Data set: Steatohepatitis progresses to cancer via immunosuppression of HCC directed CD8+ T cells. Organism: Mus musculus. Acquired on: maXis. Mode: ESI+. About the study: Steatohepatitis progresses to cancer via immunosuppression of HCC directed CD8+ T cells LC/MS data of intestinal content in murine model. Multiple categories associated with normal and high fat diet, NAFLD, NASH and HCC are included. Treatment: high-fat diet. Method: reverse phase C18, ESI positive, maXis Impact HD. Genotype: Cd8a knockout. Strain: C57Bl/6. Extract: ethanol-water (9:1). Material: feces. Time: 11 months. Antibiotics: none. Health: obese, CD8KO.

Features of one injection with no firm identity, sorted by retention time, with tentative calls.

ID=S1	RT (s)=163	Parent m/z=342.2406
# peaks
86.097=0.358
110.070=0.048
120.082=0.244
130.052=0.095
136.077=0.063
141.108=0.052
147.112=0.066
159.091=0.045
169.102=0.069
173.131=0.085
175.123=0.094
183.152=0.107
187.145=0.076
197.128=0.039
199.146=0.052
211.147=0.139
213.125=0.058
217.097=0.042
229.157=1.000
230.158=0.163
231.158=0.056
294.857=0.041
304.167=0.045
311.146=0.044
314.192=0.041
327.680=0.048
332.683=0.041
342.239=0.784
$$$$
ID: Likely diprotin A, CCC(C)C(N)C(=O)N1CCCC1C(=O)NC(C(=O)O)C(C)CC or a close isomer (C17H31N3O4, [M+H]+). Confidence 0.76.
Chance of each structure for C17H31N3O4 [M+H]+: diprotin A, CCC(C)C(N)C(=O)N1CCCC1C(=O)NC(C(=O)O)C(C)CC: 18%; Leu-Pro-Ile, CCC(C)C(NC(=O)C1CCCN1C(=O)C(N)CC(C)C)C(=O)O: 6%; Ile-Pro-Leu, CCC(C)C(N)C(=O)N1CCCC1C(=O)NC(CC(C)C)C(=O)O: 3%; other: 73%
Peaks: 342.239 precursor; 231.158 C12H23O4+; 229.157 C11H21N2O3+; 213.125 C10H17N2O3+; 199.146 C10H19N2O2+; 187.145 C9H19N2O2+; 175.123 C11H15N2+; 173.131 C13H17+; 169.102 C13H13+; 159.091 C10H11N2+; 147.112 C6H15N2O2+; 136.077 C8H10NO+; 120.082 C8H10N+; 86.097 C5H12N+

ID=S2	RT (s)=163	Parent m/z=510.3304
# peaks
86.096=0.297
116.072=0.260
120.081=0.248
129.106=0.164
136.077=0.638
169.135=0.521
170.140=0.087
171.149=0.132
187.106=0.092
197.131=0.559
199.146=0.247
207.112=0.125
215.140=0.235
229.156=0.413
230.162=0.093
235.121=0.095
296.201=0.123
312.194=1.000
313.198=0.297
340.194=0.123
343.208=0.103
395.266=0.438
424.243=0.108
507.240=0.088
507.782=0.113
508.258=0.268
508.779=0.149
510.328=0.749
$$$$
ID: [M+H]+ of C25H43N5O6; a weak lead is CC(C)C(N)C(=O)NC(C(=O)N1CCCC1C(=O)NC(C(=O)N1CCCC1C(=O)O)C(C)C)C(C)C or something close to it. Class: Polypeptides. Confidence 0.51.
Chance of each structure for C25H43N5O6 [M+H]+: CC(C)C(N)C(=O)NC(C(=O)N1CCCC1C(=O)NC(C(=O)N1CCCC1C(=O)O)C(C)C)C(C)C: 41%; CC(C)C(N)C(=O)NC(C(=O)NC(C(=O)N1CCCC1C(=O)N1CCCC1C(=O)O)C(C)C)C(C)C: 7%; CC(C)C(NC(=O)C1CCCN1)C(=O)NC(C(=O)NC(C(=O)N1CCCC1C(=O)O)C(C)C)C(C)C (in silico): 3%; other: 49%
Peaks: 510.328 precursor; 424.243 C21H34N3O6+; 395.266 C20H35N4O4+; 312.194 C15H26N3O4+; 296.201 C15H26N3O3+; 229.156 C11H21N2O3+; 215.140 C10H19N2O3+; 199.146 C10H19N2O2+; 197.131 C10H17N2O2+; 171.149 C9H19N2O+; 169.135 C9H17N2O+; 136.077 C8H10NO+; 120.081 C8H10N+; 116.072 C5H10NO2+; 86.096 C5H12N+

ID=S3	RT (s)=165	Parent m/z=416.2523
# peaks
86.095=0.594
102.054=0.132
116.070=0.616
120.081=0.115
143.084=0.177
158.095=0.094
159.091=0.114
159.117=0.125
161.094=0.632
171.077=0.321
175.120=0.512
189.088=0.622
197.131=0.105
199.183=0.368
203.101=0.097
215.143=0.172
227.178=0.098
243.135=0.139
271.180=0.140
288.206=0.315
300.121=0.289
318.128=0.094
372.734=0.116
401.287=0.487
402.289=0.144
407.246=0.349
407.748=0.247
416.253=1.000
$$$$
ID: Fragments with one fitting formula: 116.070 C5H10NO2+, 102.054 C4H8NO2+, 86.095 C5H12N+. Formula: undetermined. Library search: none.

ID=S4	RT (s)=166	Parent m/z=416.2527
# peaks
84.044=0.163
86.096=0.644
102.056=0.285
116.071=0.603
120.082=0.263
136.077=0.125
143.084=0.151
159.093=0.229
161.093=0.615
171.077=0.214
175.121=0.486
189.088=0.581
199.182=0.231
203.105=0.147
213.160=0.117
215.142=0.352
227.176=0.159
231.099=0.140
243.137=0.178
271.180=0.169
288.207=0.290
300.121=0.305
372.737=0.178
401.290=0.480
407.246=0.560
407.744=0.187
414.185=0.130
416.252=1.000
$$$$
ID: Fragments with one fitting formula: 120.082 C8H10N+, 116.071 C5H10NO2+, 102.056 C4H8NO2+, 86.096 C5H12N+. Formula: undetermined. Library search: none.

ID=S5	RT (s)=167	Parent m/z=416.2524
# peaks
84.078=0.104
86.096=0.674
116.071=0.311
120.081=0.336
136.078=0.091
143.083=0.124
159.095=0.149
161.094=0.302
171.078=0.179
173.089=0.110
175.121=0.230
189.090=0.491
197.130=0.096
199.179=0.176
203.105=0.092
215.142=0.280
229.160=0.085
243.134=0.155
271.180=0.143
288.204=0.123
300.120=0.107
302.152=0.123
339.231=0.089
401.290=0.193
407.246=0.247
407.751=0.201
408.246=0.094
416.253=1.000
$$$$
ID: Fragments with one fitting formula: 116.071 C5H10NO2+, 86.096 C5H12N+. Formula: undetermined. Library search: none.

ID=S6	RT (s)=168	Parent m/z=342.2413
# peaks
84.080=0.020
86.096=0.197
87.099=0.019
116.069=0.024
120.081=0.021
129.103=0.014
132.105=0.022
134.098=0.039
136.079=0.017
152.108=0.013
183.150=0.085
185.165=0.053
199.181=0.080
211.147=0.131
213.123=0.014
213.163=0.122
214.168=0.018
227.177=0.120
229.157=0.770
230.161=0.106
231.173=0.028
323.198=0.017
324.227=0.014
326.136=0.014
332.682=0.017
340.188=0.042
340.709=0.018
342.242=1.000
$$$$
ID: [M+H]+ of C17H31N3O4; a weak lead is diprotin A, CCC(C)C(N)C(=O)N1CCCC1C(=O)NC(C(=O)O)C(C)CC or something close to it. Confidence 0.61.
Chance of each structure for C17H31N3O4 [M+H]+: diprotin A, CCC(C)C(N)C(=O)N1CCCC1C(=O)NC(C(=O)O)C(C)CC: 16%; other: 84%
Peaks: 342.242 precursor; 227.177 C12H23N2O2+; 199.181 C11H23N2O+; 185.165 C10H21N2O+; 183.150 C10H19N2O+; 134.098 C9H12N+; 86.096 C5H12N+

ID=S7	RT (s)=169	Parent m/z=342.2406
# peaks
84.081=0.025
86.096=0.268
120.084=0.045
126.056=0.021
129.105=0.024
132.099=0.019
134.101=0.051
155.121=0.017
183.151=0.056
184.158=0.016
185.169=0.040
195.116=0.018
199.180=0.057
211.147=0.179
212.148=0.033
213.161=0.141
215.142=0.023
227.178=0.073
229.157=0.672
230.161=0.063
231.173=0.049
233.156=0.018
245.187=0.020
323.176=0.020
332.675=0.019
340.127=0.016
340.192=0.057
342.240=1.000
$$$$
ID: [M+H]+ of C17H31N3O4; a weak lead is diprotin A, CCC(C)C(N)C(=O)N1CCCC1C(=O)NC(C(=O)O)C(C)CC or something close to it. Class: Carboxylic acids and derivatives. Confidence 0.60.
Chance of each structure for C17H31N3O4 [M+H]+: diprotin A, CCC(C)C(N)C(=O)N1CCCC1C(=O)NC(C(=O)O)C(C)CC: 15%; other: 85%
Peaks: 342.240 precursor; 229.157 C11H21N2O3+; 227.178 C12H23N2O2+; 213.161 C11H21N2O2+; 199.180 C11H23N2O+; 183.151 C10H19N2O+; 86.096 C5H12N+

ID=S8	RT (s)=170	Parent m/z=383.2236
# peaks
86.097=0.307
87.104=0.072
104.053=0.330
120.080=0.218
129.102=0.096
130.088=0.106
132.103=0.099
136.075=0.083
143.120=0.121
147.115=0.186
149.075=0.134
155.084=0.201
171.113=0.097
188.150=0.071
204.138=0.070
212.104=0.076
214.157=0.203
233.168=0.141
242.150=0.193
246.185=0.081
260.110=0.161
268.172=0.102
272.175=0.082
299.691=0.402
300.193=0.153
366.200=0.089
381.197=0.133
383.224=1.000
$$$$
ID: Mass differences fit NH3 to 366.200. Fragments with one fitting formula: 86.097 C5H12N+. Formula: undetermined. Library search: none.

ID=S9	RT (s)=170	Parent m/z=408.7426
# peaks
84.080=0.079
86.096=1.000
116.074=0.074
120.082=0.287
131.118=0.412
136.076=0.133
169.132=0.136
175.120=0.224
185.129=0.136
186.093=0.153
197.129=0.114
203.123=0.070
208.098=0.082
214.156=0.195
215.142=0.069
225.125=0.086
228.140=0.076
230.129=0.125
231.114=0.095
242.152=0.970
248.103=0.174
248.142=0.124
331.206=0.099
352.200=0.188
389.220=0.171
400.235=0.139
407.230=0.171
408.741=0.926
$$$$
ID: Fragments with one fitting formula: 86.096 C5H12N+, 84.080 C5H10N+. Formula: undetermined. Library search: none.

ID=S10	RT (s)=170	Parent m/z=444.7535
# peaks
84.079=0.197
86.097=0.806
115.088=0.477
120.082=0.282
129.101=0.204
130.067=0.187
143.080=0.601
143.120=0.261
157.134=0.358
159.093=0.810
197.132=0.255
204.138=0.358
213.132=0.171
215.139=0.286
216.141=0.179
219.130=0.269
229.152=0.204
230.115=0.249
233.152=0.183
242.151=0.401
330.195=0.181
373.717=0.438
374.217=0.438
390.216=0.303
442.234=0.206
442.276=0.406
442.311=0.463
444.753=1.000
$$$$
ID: Fragments with one fitting formula: 115.088 C5H11N2O+, 86.097 C5H12N+. Formula: undetermined. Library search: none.

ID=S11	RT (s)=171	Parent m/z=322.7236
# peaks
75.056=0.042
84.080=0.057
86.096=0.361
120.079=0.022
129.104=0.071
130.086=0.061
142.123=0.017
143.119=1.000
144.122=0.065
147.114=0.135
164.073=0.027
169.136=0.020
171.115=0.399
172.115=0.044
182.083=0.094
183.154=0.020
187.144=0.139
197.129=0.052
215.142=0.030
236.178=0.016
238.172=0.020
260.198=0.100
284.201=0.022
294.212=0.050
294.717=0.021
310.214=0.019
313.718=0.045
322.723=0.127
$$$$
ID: Fragments with one fitting formula: 86.096 C5H12N+, 84.080 C5H10N+. Formula: undetermined. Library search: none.

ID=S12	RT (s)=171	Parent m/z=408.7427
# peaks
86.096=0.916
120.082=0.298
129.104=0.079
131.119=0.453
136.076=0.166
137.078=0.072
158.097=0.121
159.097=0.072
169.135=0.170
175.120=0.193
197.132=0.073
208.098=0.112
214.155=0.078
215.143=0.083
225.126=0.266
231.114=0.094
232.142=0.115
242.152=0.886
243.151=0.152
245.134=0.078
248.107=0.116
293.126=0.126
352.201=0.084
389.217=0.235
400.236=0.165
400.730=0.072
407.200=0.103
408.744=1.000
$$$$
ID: Fragments with one fitting formula: 86.096 C5H12N+. Formula: undetermined. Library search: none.

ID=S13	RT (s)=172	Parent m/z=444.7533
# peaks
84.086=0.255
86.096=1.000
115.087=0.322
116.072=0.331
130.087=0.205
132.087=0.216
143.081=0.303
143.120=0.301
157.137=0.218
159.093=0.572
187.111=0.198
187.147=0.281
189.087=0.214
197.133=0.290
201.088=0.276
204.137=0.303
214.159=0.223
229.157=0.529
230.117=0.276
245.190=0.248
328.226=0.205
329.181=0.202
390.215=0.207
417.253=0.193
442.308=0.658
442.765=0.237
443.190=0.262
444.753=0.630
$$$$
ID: Fragments with one fitting formula: 143.120 C7H15N2O+, 116.072 C5H10NO2+, 115.087 C5H11N2O+, 86.096 C5H12N+. Formula: undetermined. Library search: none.

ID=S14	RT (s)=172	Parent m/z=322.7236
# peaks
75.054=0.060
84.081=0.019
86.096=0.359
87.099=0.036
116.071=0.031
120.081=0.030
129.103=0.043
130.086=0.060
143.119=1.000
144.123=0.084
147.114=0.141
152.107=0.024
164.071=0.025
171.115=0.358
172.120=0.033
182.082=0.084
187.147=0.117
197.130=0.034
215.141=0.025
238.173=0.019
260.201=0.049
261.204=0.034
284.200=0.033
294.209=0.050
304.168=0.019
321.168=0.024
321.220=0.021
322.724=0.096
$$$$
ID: Fragments with one fitting formula: 86.096 C5H12N+, 75.054 C2H7N2O+. Formula: undetermined. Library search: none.

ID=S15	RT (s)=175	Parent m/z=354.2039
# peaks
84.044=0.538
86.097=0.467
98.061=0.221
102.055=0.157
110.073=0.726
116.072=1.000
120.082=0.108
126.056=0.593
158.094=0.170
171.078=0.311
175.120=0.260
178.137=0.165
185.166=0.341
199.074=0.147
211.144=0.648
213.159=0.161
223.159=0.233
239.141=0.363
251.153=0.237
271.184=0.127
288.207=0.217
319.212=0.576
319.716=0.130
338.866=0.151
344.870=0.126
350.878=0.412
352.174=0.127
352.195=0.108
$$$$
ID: Best ion formula, uncertain: C17H28N3O5+. Confidence 0.70.
Peaks: 239.141 C12H19N2O3+; 213.159 C11H21N2O2+; 211.144 C11H19N2O2+; 199.074 C8H11N2O4+; 185.166 C10H21N2O+; 171.078 C7H11N2O3+; 158.094 C6H12N3O2+; 126.056 C6H8NO2+; 120.082 C8H10N+; 116.072 C5H10NO2+; 102.055 C4H8NO2+; 98.061 C5H8NO+; 86.097 C5H12N+; 84.044 C4H6NO+

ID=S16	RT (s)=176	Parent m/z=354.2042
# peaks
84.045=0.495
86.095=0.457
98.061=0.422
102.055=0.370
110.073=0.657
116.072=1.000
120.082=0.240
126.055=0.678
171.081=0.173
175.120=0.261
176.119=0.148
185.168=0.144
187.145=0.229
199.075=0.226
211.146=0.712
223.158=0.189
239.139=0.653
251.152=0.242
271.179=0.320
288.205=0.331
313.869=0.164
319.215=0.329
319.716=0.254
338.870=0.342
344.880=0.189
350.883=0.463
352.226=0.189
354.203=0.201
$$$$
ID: Best ion formula, uncertain: C17H28N3O5+. Confidence 0.70.
Peaks: 354.203 precursor; 239.139 C12H19N2O3+; 211.146 C11H19N2O2+; 187.145 C9H19N2O2+; 176.119 C10H14N3+; 171.081 C12H11O+; 126.055 C6H8NO2+; 120.082 C8H10N+; 116.072 C5H10NO2+; 110.073 C5H8N3+; 102.055 C4H8NO2+; 98.061 C5H8NO+; 86.095 C5H12N+; 84.045 C4H6NO+

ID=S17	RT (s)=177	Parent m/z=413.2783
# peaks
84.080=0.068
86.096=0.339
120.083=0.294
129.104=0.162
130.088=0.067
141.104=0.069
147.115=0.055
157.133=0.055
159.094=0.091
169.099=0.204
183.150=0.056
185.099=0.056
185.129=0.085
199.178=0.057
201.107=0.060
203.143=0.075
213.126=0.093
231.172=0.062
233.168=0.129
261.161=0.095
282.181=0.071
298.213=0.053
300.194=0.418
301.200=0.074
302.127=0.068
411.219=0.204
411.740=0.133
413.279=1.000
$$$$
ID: Likely formula C20H36N4O5 ([M+H]+, ion C20H37N4O5+). A better scan would help confirm this. Confidence 0.72.
Peaks: 413.279 precursor; 298.213 C15H28N3O3+; 282.181 C14H24N3O3+; 233.168 C14H21N2O+; 231.172 C11H23N2O3+; 203.143 C14H19O+; 185.129 C9H17N2O2+; 183.150 C10H19N2O+; 169.099 C8H13N2O2+; 159.094 C10H11N2+; 157.133 C8H17N2O+; 147.115 C6H15N2O2+; 141.104 C7H13N2O+; 130.088 C6H12NO2+; 129.104 C6H13N2O+; 120.083 C8H10N+; 86.096 C5H12N+; 84.080 C5H10N+

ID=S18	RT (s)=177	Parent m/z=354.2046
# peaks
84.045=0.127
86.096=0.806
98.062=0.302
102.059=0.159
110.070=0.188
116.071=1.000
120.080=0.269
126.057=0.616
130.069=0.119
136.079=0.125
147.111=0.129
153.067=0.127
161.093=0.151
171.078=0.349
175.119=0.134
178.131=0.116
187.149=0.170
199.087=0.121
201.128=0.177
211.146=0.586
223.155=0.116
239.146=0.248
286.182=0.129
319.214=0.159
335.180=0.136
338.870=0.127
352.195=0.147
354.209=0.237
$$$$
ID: Best ion formula, uncertain: C17H28N3O5+. This ion alone may not settle the call. Confidence 0.61.
Peaks: 223.155 C10H23O5+; 211.146 C11H19N2O2+; 201.128 C14H17O+; 187.149 C14H19+; 171.078 C7H11N2O3+; 161.093 C6H13N2O3+; 153.067 C7H9N2O2+; 126.057 C6H8NO2+; 120.080 C8H10N+; 116.071 C5H10NO2+; 110.070 C5H8N3+; 98.062 C5H8NO+; 86.096 C5H12N+; 84.045 C4H6NO+

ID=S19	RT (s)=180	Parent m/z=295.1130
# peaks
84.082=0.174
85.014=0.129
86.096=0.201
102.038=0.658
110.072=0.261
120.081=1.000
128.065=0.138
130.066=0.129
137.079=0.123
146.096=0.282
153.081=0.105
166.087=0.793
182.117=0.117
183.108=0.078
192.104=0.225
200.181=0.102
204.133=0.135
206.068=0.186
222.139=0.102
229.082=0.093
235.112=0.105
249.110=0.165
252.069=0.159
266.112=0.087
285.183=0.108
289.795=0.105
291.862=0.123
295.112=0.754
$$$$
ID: Likely formula C14H18N2O3S ([M+H]+, ion C14H19N2O3S+). Class: Carboxylic acids and derivatives. Confidence 0.81.
Chance of each structure for C14H18N2O3S [M+H]+: CC1NC(C(=O)NC(Cc2ccccc2)C(=O)O)CS1: 47%; other: 53%
Peaks: 295.112 precursor; 252.069 C12H14NO3S+; 229.082 C13H13N2S+; 182.117 C10H16NO2+; 166.087 C9H12NO2+; 146.096 C10H12N+; 130.066 C9H8N+; 120.081 C8H10N+; 102.038 C4H8NS+; 86.096 C5H12N+; 84.082 C5H10N+
